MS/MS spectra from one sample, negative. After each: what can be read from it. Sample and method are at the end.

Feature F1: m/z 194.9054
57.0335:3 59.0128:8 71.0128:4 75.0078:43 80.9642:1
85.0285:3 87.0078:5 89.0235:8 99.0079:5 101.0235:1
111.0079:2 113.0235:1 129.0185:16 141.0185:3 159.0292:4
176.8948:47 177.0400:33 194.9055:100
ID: Precursor loses H2O to 176.8948. The spectrum may be mixed. Observed at 611 s. Energy setting: 30.

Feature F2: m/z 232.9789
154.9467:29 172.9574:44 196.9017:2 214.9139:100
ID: Reads as inorganic or metal-containing ion. The spectrum may be mixed. Observed at 612 s. Energy setting: 30.

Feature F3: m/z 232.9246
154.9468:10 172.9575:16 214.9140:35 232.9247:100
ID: Reads as inorganic or metal-containing ion. Observed at 612 s. Energy setting: 30.

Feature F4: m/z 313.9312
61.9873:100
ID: Reads as inorganic or metal-containing ion. A better scan would help confirm this. Observed at 616 s. Energy setting: 30.

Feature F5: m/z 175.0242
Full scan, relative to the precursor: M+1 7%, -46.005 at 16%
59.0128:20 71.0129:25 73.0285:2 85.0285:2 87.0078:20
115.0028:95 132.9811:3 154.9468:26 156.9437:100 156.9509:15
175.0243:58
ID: Composition C6H7O6-; not identified further. Likely class: Dihydrofurans. Observed at 612 s. Energy setting: 30.
Peak assignments: 59.0128 = C2H3O2-; 71.0129 = C3H3O2-; 87.0078 = C3H3O3- (C3H4O3 lost); 115.0028 = C4H3O4- (C2H4O2 lost); 175.0243 = precursor

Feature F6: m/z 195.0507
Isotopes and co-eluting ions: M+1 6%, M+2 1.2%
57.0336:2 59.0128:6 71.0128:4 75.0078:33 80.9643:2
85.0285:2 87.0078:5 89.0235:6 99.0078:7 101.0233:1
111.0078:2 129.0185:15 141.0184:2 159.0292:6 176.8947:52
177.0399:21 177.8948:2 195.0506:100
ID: [M-H]- of C6H12O7; probably Gluconic acid, O=C(O)C(O)C(O)C(O)C(O)CO or a near isomer. Likely class: Organooxygen compounds. Observed at 613 s. Energy setting: 30.
Candidates for C6H12O7 [M-H]-, with the chance of each: Gluconic acid, O=C(O)C(O)C(O)C(O)C(O)CO, p=0.86; not listed, p=0.14
Peak assignments: 57.0336 = C3H5O-; 59.0128 = C2H3O2-; 71.0128 = C3H3O2-; 75.0078 = C2H3O3-; 85.0285 = C4H5O2-; 87.0078 = C3H3O3-; 89.0235 = C3H5O3-; 99.0078 = C4H3O3- (C2H8O4 lost); 129.0185 = C5H5O4- (CH6O3 lost); 159.0292 = C6H7O5- (2 H2O lost); 177.0399 = C6H9O6- (H2O lost); 195.0506 = precursor

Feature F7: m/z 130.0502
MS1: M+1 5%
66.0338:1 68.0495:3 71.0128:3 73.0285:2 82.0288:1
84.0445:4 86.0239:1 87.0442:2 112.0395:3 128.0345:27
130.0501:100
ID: Composition C5H8NO3-; not identified further. Observed at 614 s. Energy setting: 30.

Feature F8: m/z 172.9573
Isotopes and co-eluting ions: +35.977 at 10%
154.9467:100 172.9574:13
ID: Reads as inorganic or metal-containing ion. Observed at 616 s. Energy setting: 30.

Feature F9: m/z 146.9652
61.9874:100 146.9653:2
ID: Reads as inorganic or metal-containing ion. Observed at 617 s. Energy setting: 30.

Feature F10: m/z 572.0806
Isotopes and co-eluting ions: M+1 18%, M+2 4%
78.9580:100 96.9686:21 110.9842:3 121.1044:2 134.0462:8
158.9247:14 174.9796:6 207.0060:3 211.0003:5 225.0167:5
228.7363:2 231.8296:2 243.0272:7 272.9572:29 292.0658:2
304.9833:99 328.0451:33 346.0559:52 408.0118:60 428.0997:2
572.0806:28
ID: Tentatively COC1OC(COP(=O)(O)OP(=O)(O)OCC2OC(n3cnc4c(N)ncnc43)C(O)C2O)C(O)C1O or a related isomer (C16H25N5O14P2, [M-H]-). Likely class: Purine nucleotides. Observed at 613 s. Energy setting: 30.
Candidates for C16H25N5O14P2 [M-H]-, with the chance of each: CC1OC(OP(=O)(O)OP(=O)(O)OCC2OC(n3cnc4c(N)ncnc43)C(O)C2O)C(O)C(O)C1O, p=0.30; COC1OC(COP(=O)(O)OP(=O)(O)OCC2OC(n3cnc4c(N)ncnc43)C(O)C2O)C(O)C1O, p=0.14; CC(OP(=O)(OCC1OC(n2cnc3c(N)ncnc32)C(O)C1O)OP(=O)(O)O)C(O)C(O)C(O)C=O, p=0.04; not listed, p=0.52
Peak assignments: 78.9580 = O3P-; 96.9686 = H2O4P-; 174.9796 = C5H4O5P-; 211.0003 = C5H8O7P-; 572.0806 = precursor

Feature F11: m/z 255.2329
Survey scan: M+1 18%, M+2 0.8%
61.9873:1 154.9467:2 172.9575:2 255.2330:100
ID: Best ion formula, uncertain: C16H31O2-. Observed at 615 s. Energy setting: 30.

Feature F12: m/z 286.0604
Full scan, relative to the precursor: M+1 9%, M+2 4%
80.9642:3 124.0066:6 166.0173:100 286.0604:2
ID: Likely formula C8H17NO8S ([M-H]-, ion C8H16NO8S-). Observed at 615 s. Energy setting: 30.
Candidates for C8H17NO8S [M-H]-, with the chance of each: O=S(=O)(O)CCNC1OC(CO)C(O)C(O)C1O, p=0.11; O=CC(NCCS(=O)(=O)O)C(O)C(O)C(O)CO (in silico), p=0.06; O=C(CNCCS(=O)(=O)O)C(O)C(O)C(O)CO, p=0.04; not listed, p=0.79
Peak assignments: 124.0066 = C2H6NO3S-; 166.0173 = C4H8NO4S-; 286.0604 = precursor

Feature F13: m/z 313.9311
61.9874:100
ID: Reads as inorganic or metal-containing ion. A better scan would help confirm this. Observed at 612 s. Energy setting: 30.

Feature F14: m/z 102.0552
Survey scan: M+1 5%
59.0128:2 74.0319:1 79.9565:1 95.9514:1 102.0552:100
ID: Best ion formula, uncertain: C4H8NO2-. Observed at 612 s. Energy setting: 30.

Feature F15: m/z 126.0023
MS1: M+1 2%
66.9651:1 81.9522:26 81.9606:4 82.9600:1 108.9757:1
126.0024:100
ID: Reads as inorganic or metal-containing ion. Observed at 612 s. Energy setting: 30.

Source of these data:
Sample origin: Mus musculus
Mass spectrometer: Thermo Q Exactive HF-X Orbitrap
Preparation in this study: Liver cryo-homogenized, 30 mg extracted with acetonitrile/methanol/water (4/4/2), dried; HILIC (ZIC-HILIC) LC-MS on Q Exactive HF-X, positive and negative modes.
Study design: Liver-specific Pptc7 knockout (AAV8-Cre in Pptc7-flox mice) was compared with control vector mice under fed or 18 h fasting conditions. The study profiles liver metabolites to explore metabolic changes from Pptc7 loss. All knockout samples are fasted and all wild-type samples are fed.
Genotype: hepatic Pptc7 knockout
Extract: acetonitrile/methanol/water 4/4/2
Material: Liver
Treatment: fasting 18 h
Method: HILIC negative mode
Dataset: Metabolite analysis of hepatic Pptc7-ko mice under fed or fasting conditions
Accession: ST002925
